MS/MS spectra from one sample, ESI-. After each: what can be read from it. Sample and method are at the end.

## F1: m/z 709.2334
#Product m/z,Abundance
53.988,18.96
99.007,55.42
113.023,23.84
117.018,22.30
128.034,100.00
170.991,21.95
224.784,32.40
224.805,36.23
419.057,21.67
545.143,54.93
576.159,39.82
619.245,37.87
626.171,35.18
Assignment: Unknown. The spectrum may be mixed. Eluted at 299 s. CE 40.

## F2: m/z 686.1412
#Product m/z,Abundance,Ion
65.968,8.31,
78.958,100.00,O3P- metaphosphate
128.034,8.34,C5H6NO3-
154.999,7.91,
185.816,8.47,
205.036,8.62,
372.174,8.00,
686.143,35.79,C21H34N7O13P2S- precursor
Assignment: [M-H]- of C21H35N7O13P2S: 3'-Dephosphocoenzyme A, CC(C)(COP(=O)(O)OP(=O)(O)OCC1OC(n2cnc3c(N)ncnc32)C(O)C1O)C(O)C(=O)NCCC(=O)NCCS. Class: Purine nucleotides. A better scan would help confirm this. Estimated probability 0.90. Eluted at 302 s. CE 40.
Chance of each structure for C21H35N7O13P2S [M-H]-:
  90% 3'-Dephosphocoenzyme A, CC(C)(COP(=O)(O)OP(=O)(O)OCC1OC(n2cnc3c(N)ncnc32)C(O)C1O)C(O)C(=O)NCCC(=O)NCCS
  10% none of these

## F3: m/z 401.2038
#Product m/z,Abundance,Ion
74.024,19.07,C2H4NO2-
78.958,4.21,
82.029,2.87,C4H4NO-
112.026,2.69,
115.086,10.35,C5H11N2O-
116.070,6.13,C5H10NO2-
122.096,4.36,
127.050,5.44,C5H7N2O2-
128.034,8.77,C5H6NO3-
129.102,13.35,C6H13N2O-
139.086,3.19,C7H11N2O-
141.065,6.65,C6H9N2O2-
155.081,4.22,C7H11N2O2-
160.052,2.37,
166.086,30.64,C9H12NO2-
173.091,7.12,C7H13N2O3-
179.118,8.71,C10H15N2O-
183.113,4.68,C9H15N2O2-
214.155,2.51,C10H20N3O2-
222.125,2.84,
223.108,2.36,C11H15N2O3-
226.119,4.81,
240.134,6.84,C11H18N3O3-
284.125,4.32,
326.170,3.92,C15H24N3O5-
383.193,19.68,C17H27N4O6-
401.203,100.00,C17H29N4O7- precursor
Assignment: Best ion formula, uncertain: C17H29N4O7-. Estimated probability 0.57. Eluted at 310 s. CE 40.

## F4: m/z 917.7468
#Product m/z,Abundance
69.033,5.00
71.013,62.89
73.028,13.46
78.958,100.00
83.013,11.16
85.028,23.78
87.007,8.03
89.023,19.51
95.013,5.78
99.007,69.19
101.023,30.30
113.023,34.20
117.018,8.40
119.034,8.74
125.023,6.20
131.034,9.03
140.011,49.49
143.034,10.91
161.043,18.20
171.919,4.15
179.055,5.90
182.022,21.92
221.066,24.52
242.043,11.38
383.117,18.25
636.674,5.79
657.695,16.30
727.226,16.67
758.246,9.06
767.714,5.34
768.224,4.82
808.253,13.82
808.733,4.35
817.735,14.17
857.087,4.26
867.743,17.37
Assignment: No annotation. The spectrum may be mixed. Eluted at 297 s. CE 40.

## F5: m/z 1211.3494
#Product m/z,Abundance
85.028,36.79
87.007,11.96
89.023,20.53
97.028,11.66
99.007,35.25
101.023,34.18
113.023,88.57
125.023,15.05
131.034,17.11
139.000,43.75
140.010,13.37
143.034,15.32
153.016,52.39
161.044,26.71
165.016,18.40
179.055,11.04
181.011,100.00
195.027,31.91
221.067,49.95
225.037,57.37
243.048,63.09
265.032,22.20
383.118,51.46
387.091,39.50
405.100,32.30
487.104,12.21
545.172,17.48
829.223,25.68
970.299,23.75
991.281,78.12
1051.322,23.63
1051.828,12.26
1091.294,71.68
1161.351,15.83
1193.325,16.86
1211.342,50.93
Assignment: Unassigned. Eluted at 296 s. CE 40.

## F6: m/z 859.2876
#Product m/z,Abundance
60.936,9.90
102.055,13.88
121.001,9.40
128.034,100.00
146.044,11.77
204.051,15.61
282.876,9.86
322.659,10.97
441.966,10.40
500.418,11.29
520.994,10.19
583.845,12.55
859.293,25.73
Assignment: No confident match or formula. Eluted at 301 s. CE 40.

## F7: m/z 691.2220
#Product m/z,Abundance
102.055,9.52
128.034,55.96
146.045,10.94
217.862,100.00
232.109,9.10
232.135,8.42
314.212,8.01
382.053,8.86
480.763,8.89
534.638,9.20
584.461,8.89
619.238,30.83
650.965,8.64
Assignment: Not annotated. Eluted at 300 s. CE 40.

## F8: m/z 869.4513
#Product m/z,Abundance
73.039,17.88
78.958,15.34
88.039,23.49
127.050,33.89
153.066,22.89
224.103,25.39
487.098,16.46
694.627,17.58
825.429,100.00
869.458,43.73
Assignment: No confident match or formula. Eluted at 303 s. CE 40.

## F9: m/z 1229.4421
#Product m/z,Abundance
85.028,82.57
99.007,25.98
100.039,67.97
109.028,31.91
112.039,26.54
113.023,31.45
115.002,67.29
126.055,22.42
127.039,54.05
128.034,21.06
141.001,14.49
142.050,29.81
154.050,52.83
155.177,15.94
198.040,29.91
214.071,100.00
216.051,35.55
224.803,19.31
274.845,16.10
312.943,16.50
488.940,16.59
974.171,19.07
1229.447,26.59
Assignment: No annotation. The spectrum may be mixed. Eluted at 302 s. CE 40.

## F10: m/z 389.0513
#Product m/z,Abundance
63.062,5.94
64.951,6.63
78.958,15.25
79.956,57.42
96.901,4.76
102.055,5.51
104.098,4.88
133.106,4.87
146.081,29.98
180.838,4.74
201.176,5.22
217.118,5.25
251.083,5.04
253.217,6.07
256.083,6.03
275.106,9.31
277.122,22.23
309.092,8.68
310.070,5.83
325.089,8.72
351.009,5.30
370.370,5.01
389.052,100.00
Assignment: Mass differences fit SO3 to 309.092. Eluted at 312 s. CE 40.

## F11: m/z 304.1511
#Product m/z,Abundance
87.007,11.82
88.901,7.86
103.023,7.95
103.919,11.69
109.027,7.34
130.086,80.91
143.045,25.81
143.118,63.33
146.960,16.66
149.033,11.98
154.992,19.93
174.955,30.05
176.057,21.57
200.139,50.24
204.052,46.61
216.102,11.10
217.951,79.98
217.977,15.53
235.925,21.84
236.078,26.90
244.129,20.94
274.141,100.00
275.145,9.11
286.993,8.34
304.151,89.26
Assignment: Mass differences fit CH2O to 274.141. The spectrum may be mixed. Eluted at 314 s. CE 40.

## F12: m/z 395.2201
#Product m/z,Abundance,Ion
78.958,46.97,O3P-
122.914,5.36,
134.046,10.88,
189.797,5.46,
190.928,8.40,
206.828,4.92,
218.991,6.12,
219.044,7.01,
224.788,9.89,
227.201,100.00,C14H27O2-
298.231,5.51,
343.751,5.85,
395.220,19.17,C18H36O7P- precursor
Assignment: Likely formula C18H37O7P ([M-H]-, ion C18H36O7P-). Class: Glycerophospholipids. A better scan would help confirm this. Estimated probability 0.92. Eluted at 309 s. CE 40.
Chance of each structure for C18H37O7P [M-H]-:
  12% CCCCCCCCCCCCCC(=O)OCC(O)COP(=O)(O)OC (in silico)
  5% (2-methoxy-3-phosphonooxypropyl) tetradecanoate, CCCCCCCCCCCCCC(=O)OCC(COP(=O)(O)O)OC
  4% CCCCCCCCCCCCCC(=O)OC(CO)COP(=O)(O)OC (in silico)
  79% none of these

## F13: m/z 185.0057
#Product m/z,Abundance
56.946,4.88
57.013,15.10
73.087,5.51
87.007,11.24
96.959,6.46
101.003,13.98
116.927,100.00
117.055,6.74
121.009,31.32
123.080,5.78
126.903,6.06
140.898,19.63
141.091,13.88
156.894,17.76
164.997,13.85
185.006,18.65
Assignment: Unknown. The spectrum may be mixed. Eluted at 299 s. CE 40.

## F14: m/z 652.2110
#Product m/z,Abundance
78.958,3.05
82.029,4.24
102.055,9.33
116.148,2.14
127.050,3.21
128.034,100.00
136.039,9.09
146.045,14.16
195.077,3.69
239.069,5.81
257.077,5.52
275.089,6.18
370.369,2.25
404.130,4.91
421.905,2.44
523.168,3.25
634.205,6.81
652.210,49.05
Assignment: Unknown. Eluted at 298 s. CE 40.

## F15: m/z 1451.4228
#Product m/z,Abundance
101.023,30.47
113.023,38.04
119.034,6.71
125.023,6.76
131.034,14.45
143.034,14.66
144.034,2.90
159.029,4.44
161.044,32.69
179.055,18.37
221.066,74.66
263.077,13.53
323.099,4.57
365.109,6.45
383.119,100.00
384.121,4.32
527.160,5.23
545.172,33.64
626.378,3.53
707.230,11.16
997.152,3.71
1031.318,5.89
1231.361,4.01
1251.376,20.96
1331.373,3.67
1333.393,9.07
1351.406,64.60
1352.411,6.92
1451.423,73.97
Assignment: No confident match or formula. Eluted at 299 s. CE 40.

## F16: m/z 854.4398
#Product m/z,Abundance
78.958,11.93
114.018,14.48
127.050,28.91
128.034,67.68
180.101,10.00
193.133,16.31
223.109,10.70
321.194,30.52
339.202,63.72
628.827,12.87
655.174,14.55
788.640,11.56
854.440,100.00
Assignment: No confident match or formula. Eluted at 308 s. CE 40.

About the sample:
Species: Edwardsiella tarda
MS platform: Agilent 6470A
Treatment: control (no arginine)
Strain: ATCC 15947
Medium: M9 minimal medium
Time: 5 h
Material: Bacterial cells
Sample: chromatography: Normal phase; Agilent ZORBAX Eclipse Plus C18 (100 x 2.1 mm, 3.5 µm)
Dataset: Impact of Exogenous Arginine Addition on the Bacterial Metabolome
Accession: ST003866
